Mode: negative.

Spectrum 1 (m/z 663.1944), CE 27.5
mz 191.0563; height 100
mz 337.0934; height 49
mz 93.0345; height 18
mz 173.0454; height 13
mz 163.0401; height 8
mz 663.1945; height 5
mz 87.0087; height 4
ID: Ion formula probably C31H35O16-.
Peak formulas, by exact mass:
- 87.0087 C3H3O3-
- 93.0345 C6H5O-
- 163.0401 C9H7O3-
- 173.0454 C7H9O5-
- 191.0563 C7H11O6-
- 337.0934 C16H17O8-
- 663.1945 C31H35O16- (precursor)

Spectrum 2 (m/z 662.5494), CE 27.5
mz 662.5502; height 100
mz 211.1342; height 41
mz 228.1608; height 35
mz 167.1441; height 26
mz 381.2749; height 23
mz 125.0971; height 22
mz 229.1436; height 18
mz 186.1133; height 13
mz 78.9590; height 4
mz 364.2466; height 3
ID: Fragments with one fitting formula: 167.1441 C11H19O-, 125.0971 C8H13O-.

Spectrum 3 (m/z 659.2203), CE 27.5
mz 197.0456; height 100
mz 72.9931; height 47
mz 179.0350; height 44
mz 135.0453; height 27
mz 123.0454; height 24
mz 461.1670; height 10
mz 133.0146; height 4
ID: Ion formula probably C29H39O17-.
Peak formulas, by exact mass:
- 72.9931 C2HO3-
- 123.0454 C7H7O2-
- 133.0146 C4H5O5-
- 135.0453 C8H7O2-
- 179.0350 C9H7O4-
- 197.0456 C9H9O5-
- 461.1670 C20H29O12-

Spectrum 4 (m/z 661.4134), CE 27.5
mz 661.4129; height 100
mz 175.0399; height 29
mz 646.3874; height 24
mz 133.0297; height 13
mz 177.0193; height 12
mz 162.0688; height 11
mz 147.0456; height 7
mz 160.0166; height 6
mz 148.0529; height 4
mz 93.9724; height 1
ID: Formula candidates: C41H57O7- 0.18.

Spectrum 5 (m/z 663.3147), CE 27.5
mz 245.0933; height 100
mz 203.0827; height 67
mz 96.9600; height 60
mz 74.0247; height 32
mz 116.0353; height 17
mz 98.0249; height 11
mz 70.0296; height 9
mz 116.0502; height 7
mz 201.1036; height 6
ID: Formula candidates: C34H51N2O7S2- 0.24. Fragments with one fitting formula: 116.0502 C8H6N-, 116.0353 C4H6NO3-, 98.0249 C4H4NO2-, 74.0247 C2H4NO2-, 70.0296 C3H4NO-. Possible markers: 74.0247 (glycinate).

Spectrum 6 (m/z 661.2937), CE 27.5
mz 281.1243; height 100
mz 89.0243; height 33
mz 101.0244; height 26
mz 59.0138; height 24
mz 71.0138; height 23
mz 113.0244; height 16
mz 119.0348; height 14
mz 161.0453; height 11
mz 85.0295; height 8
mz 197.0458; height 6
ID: Formula candidates: C27H49O18- 0.75; C28H45N4O14- 0.08. Assuming C27H49O18-: peaks explained: 281.1243 C11H21O8-, 197.0458 C9H9O5-, 161.0453 C6H9O5-, 119.0348 C4H7O4-, 113.0244 C5H5O3-, 101.0244 C4H5O3-, 89.0243 C3H5O3-, 85.0295 C4H5O2-, 71.0138 C3H3O2-, 59.0138 C2H3O2-.

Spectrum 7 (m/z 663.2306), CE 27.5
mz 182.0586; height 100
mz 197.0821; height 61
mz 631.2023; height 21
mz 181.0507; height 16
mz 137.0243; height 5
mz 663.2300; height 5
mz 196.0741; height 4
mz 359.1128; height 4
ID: Ion formula probably C32H39O15-.
Peak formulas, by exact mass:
- 137.0243 C7H5O3-
- 181.0507 C9H9O4-
- 182.0586 C9H10O4-•
- 197.0821 C10H13O4-
- 359.1128 C19H19O7-
- 631.2023 C31H35O14- (CH4O lost)
- 663.2300 C32H39O15- (precursor)

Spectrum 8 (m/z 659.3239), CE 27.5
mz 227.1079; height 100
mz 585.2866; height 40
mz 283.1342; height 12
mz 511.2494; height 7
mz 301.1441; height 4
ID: Formula candidates: C27H51N2O16- 0.28; C39H47O9- 0.20.

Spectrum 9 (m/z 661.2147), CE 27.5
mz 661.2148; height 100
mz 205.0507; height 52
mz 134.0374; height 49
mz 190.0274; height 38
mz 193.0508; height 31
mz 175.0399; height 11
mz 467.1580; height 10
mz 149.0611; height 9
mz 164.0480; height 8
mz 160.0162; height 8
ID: Ion formula probably C32H37O15-.
Peak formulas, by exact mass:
- 134.0374 C8H6O2-•
- 149.0611 C9H9O2-
- 164.0480 C9H8O3-•
- 175.0399 C10H7O3-
- 190.0274 C10H6O4-•
- 193.0508 C10H9O4-
- 205.0507 C11H9O4-
- 467.1580 C22H27O11-
- 661.2148 C32H37O15- (precursor)

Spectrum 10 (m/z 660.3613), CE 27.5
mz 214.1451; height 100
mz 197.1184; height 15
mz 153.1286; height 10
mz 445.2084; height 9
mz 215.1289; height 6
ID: Formula candidates: C32H54NO13- 0.46. Fragments with one fitting formula: 153.1286 C10H17O-.

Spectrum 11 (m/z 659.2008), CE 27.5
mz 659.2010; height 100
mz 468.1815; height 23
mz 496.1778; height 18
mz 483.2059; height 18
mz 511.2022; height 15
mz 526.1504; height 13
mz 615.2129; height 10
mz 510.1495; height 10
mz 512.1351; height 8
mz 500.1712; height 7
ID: Losses from the precursor: CO2 to 615.2129.

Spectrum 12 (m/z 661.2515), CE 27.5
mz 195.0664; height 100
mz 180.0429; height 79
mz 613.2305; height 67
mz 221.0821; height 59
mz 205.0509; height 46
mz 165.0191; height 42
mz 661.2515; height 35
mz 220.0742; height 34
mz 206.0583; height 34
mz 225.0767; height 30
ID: Formula candidates: C33H41O14- 0.87. Top candidate: [M-H]- of C33H42O14. Assuming C33H41O14-: assigned ions: 613.2305 C32H37O12-, 225.0767 C11H13O5-, 221.0821 C12H13O4-, 205.0509 C11H9O4-, 195.0664 C10H11O4-, 165.0191 C8H5O4-.

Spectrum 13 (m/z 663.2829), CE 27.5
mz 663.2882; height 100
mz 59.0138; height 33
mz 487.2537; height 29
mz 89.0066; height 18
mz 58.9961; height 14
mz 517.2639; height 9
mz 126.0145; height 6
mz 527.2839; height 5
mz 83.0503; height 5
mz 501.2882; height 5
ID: Fragments with one fitting formula: 83.0503 C5H7O-, 59.0138 C2H3O2-.

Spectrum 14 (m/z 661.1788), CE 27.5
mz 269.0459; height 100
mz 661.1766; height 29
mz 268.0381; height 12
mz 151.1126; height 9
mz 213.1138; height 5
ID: Ion formula probably C31H33O16-.
Peak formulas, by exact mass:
- 151.1126 C10H15O-
- 213.1138 C11H17O4-
- 268.0381 C15H8O5-•
- 269.0459 C15H9O5-
- 661.1766 C31H33O16- (precursor)
Possible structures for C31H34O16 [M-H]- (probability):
- CC(=O)OC1C(OCC2OC(Oc3cc(O)c4c(=O)cc(-c5ccc(O)cc5)oc4c3)C(O)C(O)C2O)OC(C)C(O)C1OC(C)=O: 0.26
- CC(=O)OCC1OC(Oc2cc3c(c(O)c2C)C(=O)c2ccc(O)cc2C3=O)C(OC2OC(C)C(O)C(O)C2O)C(O)(C(C)=O)C1O: 0.05
- none of these: 0.69

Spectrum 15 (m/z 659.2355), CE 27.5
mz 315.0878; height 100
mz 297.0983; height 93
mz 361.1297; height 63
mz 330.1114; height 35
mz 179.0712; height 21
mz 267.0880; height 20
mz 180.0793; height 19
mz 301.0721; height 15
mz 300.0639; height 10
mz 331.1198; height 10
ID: Ion formula probably C33H39O14-.
Peak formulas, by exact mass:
- 179.0712 C10H11O3-
- 180.0793 C10H12O3-•
- 267.0880 C13H15O6-
- 297.0983 C14H17O7-
- 300.0639 C16H12O6-•
- 301.0721 C16H13O6-
- 315.0878 C17H15O6-
- 330.1114 C18H18O6-•
- 331.1198 C18H19O6-
- 361.1297 C19H21O7-

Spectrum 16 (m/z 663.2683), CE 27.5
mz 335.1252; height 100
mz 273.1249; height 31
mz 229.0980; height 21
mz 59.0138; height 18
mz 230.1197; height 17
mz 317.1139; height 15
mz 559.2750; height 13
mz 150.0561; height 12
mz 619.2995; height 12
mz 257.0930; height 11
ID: Fragments with one fitting formula: 59.0138 C2H3O2-.

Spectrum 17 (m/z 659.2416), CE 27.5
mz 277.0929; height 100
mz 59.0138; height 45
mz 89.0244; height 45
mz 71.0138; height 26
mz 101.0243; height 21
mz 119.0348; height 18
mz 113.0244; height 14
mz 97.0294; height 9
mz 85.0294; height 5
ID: Ion formula probably C26H43O19-.
Peak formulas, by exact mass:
- 59.0138 C2H3O2-
- 71.0138 C3H3O2-
- 85.0294 C4H5O2-
- 89.0244 C3H5O3-
- 97.0294 C5H5O2-
- 101.0243 C4H5O3-
- 113.0244 C5H5O3-
- 119.0348 C4H7O4-
- 277.0929 C11H17O8-

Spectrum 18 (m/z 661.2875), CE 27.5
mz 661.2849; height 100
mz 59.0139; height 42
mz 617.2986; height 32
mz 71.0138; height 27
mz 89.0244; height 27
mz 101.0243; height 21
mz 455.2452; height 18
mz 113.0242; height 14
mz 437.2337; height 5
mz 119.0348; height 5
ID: Formula candidates: C34H45O13- 0.71; C35H41N4O9- 0.09. Top candidate: [M-H]- of C34H46O13. Assuming C34H45O13-: peaks explained: 617.2986 C33H45O11-, 455.2452 C27H35O6-, 437.2337 C27H33O5-, 119.0348 C4H7O4-, 113.0242 C5H5O3-, 101.0243 C4H5O3-, 89.0244 C3H5O3-, 71.0138 C3H3O2-, 59.0139 C2H3O2-. Losses from the precursor: CO2 to 617.2986.

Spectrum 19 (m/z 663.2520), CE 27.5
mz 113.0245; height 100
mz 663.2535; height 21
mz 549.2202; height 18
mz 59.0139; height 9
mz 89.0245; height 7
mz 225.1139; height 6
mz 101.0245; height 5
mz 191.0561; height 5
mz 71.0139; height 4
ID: Ion formula probably C29H43O17-.
Peak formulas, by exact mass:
- 59.0139 C2H3O2-
- 71.0139 C3H3O2-
- 89.0245 C3H5O3-
- 101.0245 C4H5O3-
- 113.0245 C5H5O3-
- 191.0561 C7H11O6-
- 225.1139 C12H17O4-
- 549.2202 C24H37O14-
- 663.2535 C29H43O17- (precursor)

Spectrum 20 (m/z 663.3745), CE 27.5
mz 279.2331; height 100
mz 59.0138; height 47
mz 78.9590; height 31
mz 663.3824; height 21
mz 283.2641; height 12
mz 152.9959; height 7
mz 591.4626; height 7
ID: Ion formula probably C36H55O11-.
Peak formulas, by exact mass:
- 59.0138 C2H3O2-
- 279.2331 C18H31O2-
- 283.2641 C18H35O2-
- 663.3824 C36H55O11- (precursor)

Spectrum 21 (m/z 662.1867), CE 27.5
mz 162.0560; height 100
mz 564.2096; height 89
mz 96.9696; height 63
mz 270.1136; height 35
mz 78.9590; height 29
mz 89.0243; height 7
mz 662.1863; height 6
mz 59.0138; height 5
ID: Losses from the precursor: H3PO4 to 564.2096. Fragments with one fitting formula: 89.0243 C3H5O3-.

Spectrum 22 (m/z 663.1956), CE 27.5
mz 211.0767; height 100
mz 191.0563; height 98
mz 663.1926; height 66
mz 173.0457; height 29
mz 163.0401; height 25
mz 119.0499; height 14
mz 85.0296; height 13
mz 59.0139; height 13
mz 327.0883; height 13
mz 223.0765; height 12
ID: Formula candidates: C31H35O16- 0.43. Fragments with one fitting formula: 85.0296 C4H5O2-, 59.0139 C2H3O2-.

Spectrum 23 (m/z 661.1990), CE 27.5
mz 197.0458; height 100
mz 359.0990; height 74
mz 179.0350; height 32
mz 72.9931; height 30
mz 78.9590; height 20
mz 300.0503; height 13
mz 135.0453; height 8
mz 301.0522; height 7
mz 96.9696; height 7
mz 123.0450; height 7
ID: Fragments with one fitting formula: 123.0450 C7H7O2-, 72.9931 C2HO3-.

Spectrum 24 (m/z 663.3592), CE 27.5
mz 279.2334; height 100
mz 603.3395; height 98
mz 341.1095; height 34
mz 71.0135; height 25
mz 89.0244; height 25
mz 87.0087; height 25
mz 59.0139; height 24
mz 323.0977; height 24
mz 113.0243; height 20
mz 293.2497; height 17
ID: Tentatively CCCCCC=CCC=CCCCCCCCC(=O)OCC1OC(OC2OC(CO)C(O)C(O)C2O)C(O)C(O)C1O or a related isomer (C30H52O12, [M+CH3COO]-).
Peak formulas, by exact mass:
- 59.0139 C2H3O2-
- 71.0135 C3H3O2-
- 87.0087 C3H3O3-
- 89.0244 C3H5O3-
- 113.0243 C5H5O3-
- 279.2334 C18H31O2-
- 293.2497 C19H33O2-
- 323.0977 C12H19O10-
- 341.1095 C12H21O11-
- 603.3395 C30H51O12- (C2H4O2 lost)
Possible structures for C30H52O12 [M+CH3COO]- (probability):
- CCCCCC=CCC=CCCCCCCCC(=O)OCC1OC(OC2(CO)OC(CO)C(O)C2O)C(O)C(O)C1O: 0.20
- CCCCCC=CCC=CCCCCCCCC(=O)OCC1OC(OC2OC(CO)C(O)C(O)C2O)C(O)C(O)C1O: 0.08
- CCCCCC=CCC=CCCCCCCCC(=O)OCC1OC(CO)(OC2OC(CO)C(O)C(O)C2O)C(O)C1O: 0.05
- CCCCCC=CCC=CCCCCCCCC(=O)OCC1(OC2OC(CO)C(O)C(O)C2O)OC(CO)C(O)C1O: 0.04
- none of these: 0.63

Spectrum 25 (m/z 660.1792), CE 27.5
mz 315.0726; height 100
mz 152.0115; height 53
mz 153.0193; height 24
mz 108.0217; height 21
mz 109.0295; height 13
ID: Formula candidates: C27H34NO18- 0.74. Top candidate: [M-H]- of C27H35NO18. Assuming C27H34NO18-: peaks explained: 315.0726 C13H15O9-, 153.0193 C7H5O4-, 109.0295 C6H5O2-.

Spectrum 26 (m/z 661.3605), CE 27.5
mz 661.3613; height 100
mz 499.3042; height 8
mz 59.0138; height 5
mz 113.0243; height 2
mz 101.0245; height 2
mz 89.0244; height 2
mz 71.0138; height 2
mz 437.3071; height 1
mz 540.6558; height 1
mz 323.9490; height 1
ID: Ion formula probably C36H53O11-.
Peak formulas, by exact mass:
- 59.0138 C2H3O2-
- 71.0138 C3H3O2-
- 89.0244 C3H5O3-
- 101.0245 C4H5O3-
- 113.0243 C5H5O3-
- 437.3071 C29H41O3-
- 661.3613 C36H53O11- (precursor)

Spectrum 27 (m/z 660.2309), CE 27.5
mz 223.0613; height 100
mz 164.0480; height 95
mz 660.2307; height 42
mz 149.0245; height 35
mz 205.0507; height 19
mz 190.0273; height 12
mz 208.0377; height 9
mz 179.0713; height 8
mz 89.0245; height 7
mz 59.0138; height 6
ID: Formula candidates: C32H38NO14- 0.50. Fragments with one fitting formula: 89.0245 C3H5O3-, 59.0138 C2H3O2-.

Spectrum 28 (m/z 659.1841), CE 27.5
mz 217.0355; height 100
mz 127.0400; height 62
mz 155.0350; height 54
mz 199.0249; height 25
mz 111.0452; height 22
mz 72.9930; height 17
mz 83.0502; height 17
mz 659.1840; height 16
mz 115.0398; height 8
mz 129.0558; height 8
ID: Formula candidates: C28H35O18- 0.84. Top candidate: [M-H]- of C28H36O18. Assuming C28H35O18-: peaks explained: 217.0355 C8H9O7-, 199.0249 C8H7O6-, 155.0350 C7H7O4-, 129.0558 C6H9O3-, 127.0400 C6H7O3-, 115.0398 C5H7O3-, 111.0452 C6H7O2-, 83.0502 C5H7O-, 72.9930 C2HO3-.

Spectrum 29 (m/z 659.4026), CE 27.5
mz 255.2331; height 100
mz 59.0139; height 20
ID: Formula candidates: C34H59O12- 0.54. Assuming C34H59O12-: fragment formulas: 255.2331 C16H31O2-, 59.0139 C2H3O2-.

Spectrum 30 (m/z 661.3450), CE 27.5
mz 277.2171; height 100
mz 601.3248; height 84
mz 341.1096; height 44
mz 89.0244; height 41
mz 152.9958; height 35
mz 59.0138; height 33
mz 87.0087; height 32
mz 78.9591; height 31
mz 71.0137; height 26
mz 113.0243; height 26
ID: C32H53O14-; most likely C30H50O12 as [M+CH3COO]-. No structure assigned.
Peak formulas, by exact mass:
- 59.0138 C2H3O2-
- 71.0137 C3H3O2-
- 87.0087 C3H3O3-
- 89.0244 C3H5O3-
- 113.0243 C5H5O3-
- 277.2171 C18H29O2-
- 341.1096 C12H21O11-
- 601.3248 C30H49O12- (C2H4O2 lost)
Possible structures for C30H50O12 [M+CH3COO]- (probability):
- CCC=CCC=CCC=CCCCCCCCC(=O)OCC1OC(OC2(CO)OC(CO)C(O)C2O)C(O)C(O)C1O: 0.20
- CCC=CCC=CCC=CCCCCCCCC(=O)OCC1OC(OC2OC(CO)C(O)C(O)C2O)C(O)C(O)C1O (in silico): 0.04
- CCC=CCC=CCC=CCCCCCCCC(=O)OCC1(OC2OC(CO)C(O)C(O)C2O)OC(CO)C(O)C1O: 0.03
- none of these: 0.73

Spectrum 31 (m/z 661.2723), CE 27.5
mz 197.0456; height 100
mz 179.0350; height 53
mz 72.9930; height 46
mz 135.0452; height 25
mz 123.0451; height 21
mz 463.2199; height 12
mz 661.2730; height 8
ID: Formula candidates: C30H45O16- 0.80. Assuming C30H45O16-: fragments: 463.2199 C21H35O11-, 197.0456 C9H9O5-, 179.0350 C9H7O4-, 135.0452 C8H7O2-, 123.0451 C7H7O2-, 72.9930 C2HO3-.

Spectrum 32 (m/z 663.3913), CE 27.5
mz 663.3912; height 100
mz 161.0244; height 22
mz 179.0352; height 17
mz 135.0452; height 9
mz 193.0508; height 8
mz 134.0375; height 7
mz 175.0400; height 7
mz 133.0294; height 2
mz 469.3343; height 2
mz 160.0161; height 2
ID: Formula candidates: C40H55O8- 0.65; C41H51N4O4- 0.12. Top candidate: [M-H]- of C40H56O8. Assuming C40H55O8-: fragments: 469.3343 C30H45O4-, 193.0508 C10H9O4-, 179.0352 C9H7O4-, 175.0400 C10H7O3-, 161.0244 C9H5O3-, 135.0452 C8H7O2-, 133.0294 C8H5O2-.

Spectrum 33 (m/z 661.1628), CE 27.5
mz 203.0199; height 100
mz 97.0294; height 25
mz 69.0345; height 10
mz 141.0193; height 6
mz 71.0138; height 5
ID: Formula candidates: C27H33O19- 0.81; C38H30O9P- 0.14. Top candidate: [M-H]- of C27H34O19. Assuming C27H33O19-: fragment formulas: 203.0199 C7H7O7-, 141.0193 C6H5O4-, 97.0294 C5H5O2-, 71.0138 C3H3O2-, 69.0345 C4H5O-.

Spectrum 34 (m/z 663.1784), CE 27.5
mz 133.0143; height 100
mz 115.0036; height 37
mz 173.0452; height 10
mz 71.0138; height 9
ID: Fragments with one fitting formula: 115.0036 C4H3O4-, 71.0138 C3H3O2-.

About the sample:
Organism listed for the study: Coptis chinensis
MS platform: Q Exactive
Project: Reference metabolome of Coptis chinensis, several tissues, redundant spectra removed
